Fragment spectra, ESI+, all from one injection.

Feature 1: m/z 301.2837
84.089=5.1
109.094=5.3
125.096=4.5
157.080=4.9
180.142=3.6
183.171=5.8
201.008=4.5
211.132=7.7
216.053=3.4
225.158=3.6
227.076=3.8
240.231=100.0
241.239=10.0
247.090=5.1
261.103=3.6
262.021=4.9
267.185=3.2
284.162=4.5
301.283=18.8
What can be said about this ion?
Likely formula C17H36N2O2 ([M+H]+, ion C17H37N2O2+). This scan alone may not settle the call. Estimated probability 0.90. It comes off at 323 s.
Ranked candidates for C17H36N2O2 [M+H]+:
0.45 lauramidopropyl dimethylamine oxide, CCCCCCCCCCCC(=O)NCCC[N+](C)(C)[O-]
0.55 other
Peak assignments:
125.096: C8H13O+
240.231: C15H30NO+ loss of C2H7NO
301.283: precursor

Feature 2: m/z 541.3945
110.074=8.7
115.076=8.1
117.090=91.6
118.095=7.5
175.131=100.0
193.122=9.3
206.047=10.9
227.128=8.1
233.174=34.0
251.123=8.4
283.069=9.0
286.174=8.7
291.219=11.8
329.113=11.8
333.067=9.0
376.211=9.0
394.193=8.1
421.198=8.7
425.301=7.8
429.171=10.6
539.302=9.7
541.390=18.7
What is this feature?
[M+H]+ of C27H56O10, probably PPG (9), CC(O)COC(C)COC(C)COC(C)COC(C)COC(C)COC(C)COC(C)COC(C)CO. Class: Organooxygen compounds. Estimated probability 0.83. It comes off at 322 s.
Ranked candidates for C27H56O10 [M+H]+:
0.83 PPG (9), CC(O)COC(C)COC(C)COC(C)COC(C)COC(C)COC(C)COC(C)COC(C)CO
0.17 other
Peak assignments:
115.076: C6H11O2+
117.090: C6H13O2+
175.131: C9H19O3+
193.122: C12H17O2+
227.128: C12H19O4+
233.174: C12H25O4+
541.390: precursor

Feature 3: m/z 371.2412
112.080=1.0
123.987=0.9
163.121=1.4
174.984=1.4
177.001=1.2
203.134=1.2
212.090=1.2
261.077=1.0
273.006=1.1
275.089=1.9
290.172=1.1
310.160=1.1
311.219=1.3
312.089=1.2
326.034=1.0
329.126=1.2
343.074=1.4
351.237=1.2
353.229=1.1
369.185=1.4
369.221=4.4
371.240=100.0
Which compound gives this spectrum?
Mass differences fit H2O to 353.229, C2H4O2 to 311.219. It comes off at 330 s.

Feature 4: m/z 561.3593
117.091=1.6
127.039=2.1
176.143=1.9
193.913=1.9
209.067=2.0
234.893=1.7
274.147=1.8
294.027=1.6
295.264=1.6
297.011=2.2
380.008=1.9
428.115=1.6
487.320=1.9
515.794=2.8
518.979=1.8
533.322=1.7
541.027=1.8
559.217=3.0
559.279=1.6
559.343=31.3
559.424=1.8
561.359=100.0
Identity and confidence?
Best ion formula, uncertain: C27H54NaO10+. This ion alone may not settle the call. It comes off at 330 s.

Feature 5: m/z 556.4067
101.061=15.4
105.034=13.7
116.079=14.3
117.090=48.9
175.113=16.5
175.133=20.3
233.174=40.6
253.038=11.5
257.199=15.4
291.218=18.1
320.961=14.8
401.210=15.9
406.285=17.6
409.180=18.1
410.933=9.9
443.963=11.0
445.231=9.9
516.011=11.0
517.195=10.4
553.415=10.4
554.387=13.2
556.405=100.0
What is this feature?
Best ion formula, uncertain: C27H58NO10+. This ion alone may not settle the call. It comes off at 332 s.

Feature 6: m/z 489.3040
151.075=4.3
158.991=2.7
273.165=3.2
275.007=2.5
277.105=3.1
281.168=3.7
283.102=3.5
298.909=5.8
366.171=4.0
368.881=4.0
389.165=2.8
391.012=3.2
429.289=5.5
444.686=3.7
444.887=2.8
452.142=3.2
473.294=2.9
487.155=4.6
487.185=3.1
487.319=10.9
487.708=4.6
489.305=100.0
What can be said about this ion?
Best ion formula, uncertain: C23H46NaO9+. This ion alone may not settle the call. It comes off at 330 s.

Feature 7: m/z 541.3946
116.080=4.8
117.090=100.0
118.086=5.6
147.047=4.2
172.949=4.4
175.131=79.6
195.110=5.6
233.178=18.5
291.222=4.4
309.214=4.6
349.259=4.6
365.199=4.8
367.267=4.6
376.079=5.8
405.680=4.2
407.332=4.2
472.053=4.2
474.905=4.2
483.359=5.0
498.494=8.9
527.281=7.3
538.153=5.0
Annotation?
[M+H]+ of C27H56O10, probably PPG (9), CC(O)COC(C)COC(C)COC(C)COC(C)COC(C)COC(C)COC(C)COC(C)CO. Class: Organooxygen compounds. Estimated probability 0.83. It comes off at 321 s.
Ranked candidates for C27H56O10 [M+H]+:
0.83 PPG (9), CC(O)COC(C)COC(C)COC(C)COC(C)COC(C)COC(C)COC(C)COC(C)CO
0.17 other
Peak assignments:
117.090: C6H13O2+
175.131: C9H19O3+
349.259: C18H37O6+
367.267: C18H39O7+

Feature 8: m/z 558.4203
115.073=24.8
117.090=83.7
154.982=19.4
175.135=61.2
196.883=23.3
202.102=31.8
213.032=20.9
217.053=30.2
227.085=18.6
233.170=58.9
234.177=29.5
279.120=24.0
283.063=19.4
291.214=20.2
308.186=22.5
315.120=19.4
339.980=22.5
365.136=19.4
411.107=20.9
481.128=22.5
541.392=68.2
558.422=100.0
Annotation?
Ion formula C27H60NO10+; adduct and structure open. This ion alone may not settle the call. It comes off at 322 s.

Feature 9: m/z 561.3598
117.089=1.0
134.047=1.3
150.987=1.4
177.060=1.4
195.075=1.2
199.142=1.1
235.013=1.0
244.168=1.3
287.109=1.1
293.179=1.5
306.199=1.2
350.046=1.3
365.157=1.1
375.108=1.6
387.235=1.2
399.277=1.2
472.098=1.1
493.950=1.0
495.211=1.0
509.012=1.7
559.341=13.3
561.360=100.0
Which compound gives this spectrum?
Best ion formula, uncertain: C27H54NaO10+. This ion alone may not settle the call. It comes off at 331 s.

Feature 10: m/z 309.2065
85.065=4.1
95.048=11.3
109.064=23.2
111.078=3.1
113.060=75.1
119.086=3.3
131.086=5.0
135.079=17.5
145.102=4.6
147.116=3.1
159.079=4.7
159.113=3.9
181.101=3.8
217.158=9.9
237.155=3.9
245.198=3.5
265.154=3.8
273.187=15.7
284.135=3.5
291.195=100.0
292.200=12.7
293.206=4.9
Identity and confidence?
Ion formula C18H29O4+; adduct and structure open. This scan alone may not settle the call. Estimated probability 0.92. It comes off at 325 s.
Peak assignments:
85.065: C5H9O+
95.048: C6H7O+
109.064: C7H9O+
113.060: C6H9O2+
131.086: C10H11+
145.102: C11H13+
159.079: C11H11O+
217.158: C15H21O+ loss of C3H8O3
291.195: C18H27O3+ loss of H2O

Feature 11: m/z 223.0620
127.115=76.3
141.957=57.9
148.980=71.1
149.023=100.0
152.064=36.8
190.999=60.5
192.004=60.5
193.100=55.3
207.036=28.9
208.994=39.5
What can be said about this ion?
Reads as metal adduct ion. This scan alone may not settle the call. Estimated probability 0.67. It comes off at 328 s.

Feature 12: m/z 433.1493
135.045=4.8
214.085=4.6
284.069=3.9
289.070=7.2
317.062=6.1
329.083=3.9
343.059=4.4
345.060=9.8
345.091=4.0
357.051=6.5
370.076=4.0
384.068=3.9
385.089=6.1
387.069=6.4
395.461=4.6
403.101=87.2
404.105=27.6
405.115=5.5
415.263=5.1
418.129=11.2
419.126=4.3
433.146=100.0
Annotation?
Likely formula C22H24O9 ([M+H]+, ion C22H25O9+). Class: Flavonoids. Estimated probability 0.90. It comes off at 332 s.
Peak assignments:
135.045: C8H7O2+
289.070: C15H13O6+
329.083: C14H17O9+
345.060: C17H13O8+ loss of C5H12O
385.089: C20H17O8+ loss of C2H8O
403.101: C20H19O9+ loss of C2H6
405.115: C20H21O9+ loss of C2H4
433.146: precursor

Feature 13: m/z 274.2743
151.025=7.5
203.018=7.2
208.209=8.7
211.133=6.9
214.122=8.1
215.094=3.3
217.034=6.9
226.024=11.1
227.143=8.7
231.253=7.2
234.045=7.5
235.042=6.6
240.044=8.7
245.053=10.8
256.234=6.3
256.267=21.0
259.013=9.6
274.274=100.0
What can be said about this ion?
Ion formula C16H36NO2+; adduct and structure open. This scan alone may not settle the call. It comes off at 321 s.

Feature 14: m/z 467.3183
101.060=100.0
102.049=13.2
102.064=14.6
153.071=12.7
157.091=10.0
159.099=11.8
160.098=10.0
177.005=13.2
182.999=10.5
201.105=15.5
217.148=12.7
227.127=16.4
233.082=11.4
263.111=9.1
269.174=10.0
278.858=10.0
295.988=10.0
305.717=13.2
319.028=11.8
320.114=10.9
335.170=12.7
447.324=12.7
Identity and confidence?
Best ion formula, uncertain: C23H47O9+. This scan alone may not settle the call. Some main peaks are unassigned, so the spectrum may be mixed. It comes off at 328 s.

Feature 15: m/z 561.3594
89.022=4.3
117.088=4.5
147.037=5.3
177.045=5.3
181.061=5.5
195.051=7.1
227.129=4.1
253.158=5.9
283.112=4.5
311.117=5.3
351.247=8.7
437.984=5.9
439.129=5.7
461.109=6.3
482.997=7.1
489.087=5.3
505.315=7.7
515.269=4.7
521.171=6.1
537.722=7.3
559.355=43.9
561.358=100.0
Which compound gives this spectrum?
Best ion formula, uncertain: C27H54NaO10+. This ion alone may not settle the call. It comes off at 329 s.

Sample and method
Organism or sample type: Citrus sinensis
Acquired on: maXis 4G
Study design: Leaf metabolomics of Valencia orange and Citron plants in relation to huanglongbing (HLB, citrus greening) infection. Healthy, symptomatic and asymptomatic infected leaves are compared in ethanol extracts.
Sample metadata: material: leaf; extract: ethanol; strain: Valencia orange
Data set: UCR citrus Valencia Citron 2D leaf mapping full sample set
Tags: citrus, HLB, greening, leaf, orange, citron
